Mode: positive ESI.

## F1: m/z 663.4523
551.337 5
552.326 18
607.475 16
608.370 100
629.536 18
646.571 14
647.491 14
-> Ion formula C42H64O4P+; adduct and structure open. A better scan would help confirm this. Much of the strong signal is not assigned to this ion. Observed at 23.7 min.

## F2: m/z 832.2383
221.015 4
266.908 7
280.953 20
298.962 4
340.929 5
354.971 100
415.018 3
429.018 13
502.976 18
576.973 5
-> Reads as siloxane background ion. A better scan would help confirm this. (p = 0.93). Observed at 23.4 min.

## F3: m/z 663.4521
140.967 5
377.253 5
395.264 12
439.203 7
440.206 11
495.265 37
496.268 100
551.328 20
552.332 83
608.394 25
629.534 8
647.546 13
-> Tentatively Tris(2,4-di-tert-butylphenyl)phosphate, CC(C)(C)c1ccc(OP(=O)(Oc2ccc(C(C)(C)C)cc2C(C)(C)C)Oc2ccc(C(C)(C)C)cc2C(C)(C)C)c(C(C)(C)C)c1 (C42H63O4P, [M+H]+). Observed at 23.5 min.

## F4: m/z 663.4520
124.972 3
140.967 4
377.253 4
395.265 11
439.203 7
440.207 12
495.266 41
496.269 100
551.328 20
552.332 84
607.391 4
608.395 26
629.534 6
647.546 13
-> Tentatively Tris(2,4-di-tert-butylphenyl)phosphate, CC(C)(C)c1ccc(OP(=O)(Oc2ccc(C(C)(C)C)cc2C(C)(C)C)Oc2ccc(C(C)(C)C)cc2C(C)(C)C)c(C(C)(C)C)c1 (C42H63O4P, [M+H]+). Observed at 23.3 min.

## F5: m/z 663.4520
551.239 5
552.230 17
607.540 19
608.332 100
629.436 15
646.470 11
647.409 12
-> Ion formula C42H64O4P+; adduct and structure open. A better scan would help confirm this. Much of the strong signal is not assigned to this ion. Observed at 23.3 min.

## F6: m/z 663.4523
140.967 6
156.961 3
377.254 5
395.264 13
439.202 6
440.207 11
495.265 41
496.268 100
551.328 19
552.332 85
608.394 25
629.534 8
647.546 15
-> Tentatively Tris(2,4-di-tert-butylphenyl)phosphate, CC(C)(C)c1ccc(OP(=O)(Oc2ccc(C(C)(C)C)cc2C(C)(C)C)Oc2ccc(C(C)(C)C)cc2C(C)(C)C)c(C(C)(C)C)c1 (C42H63O4P, [M+H]+). Observed at 23.7 min.

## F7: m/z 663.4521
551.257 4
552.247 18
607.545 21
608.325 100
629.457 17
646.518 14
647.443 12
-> Ion formula C42H64O4P+; adduct and structure open. A better scan would help confirm this. Much of the strong signal is not assigned to this ion. Observed at 23.5 min.

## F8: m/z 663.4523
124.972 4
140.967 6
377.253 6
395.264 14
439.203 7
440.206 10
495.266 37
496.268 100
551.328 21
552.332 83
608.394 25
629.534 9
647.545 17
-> Tentatively Tris(2,4-di-tert-butylphenyl)phosphate, CC(C)(C)c1ccc(OP(=O)(Oc2ccc(C(C)(C)C)cc2C(C)(C)C)Oc2ccc(C(C)(C)C)cc2C(C)(C)C)c(C(C)(C)C)c1 (C42H63O4P, [M+H]+). Observed at 23.9 min.

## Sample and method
Acquired on: LTQ Velos ETD
Run type: blank
Method: LC-MS/MS lipidomics, positive mode
Dataset: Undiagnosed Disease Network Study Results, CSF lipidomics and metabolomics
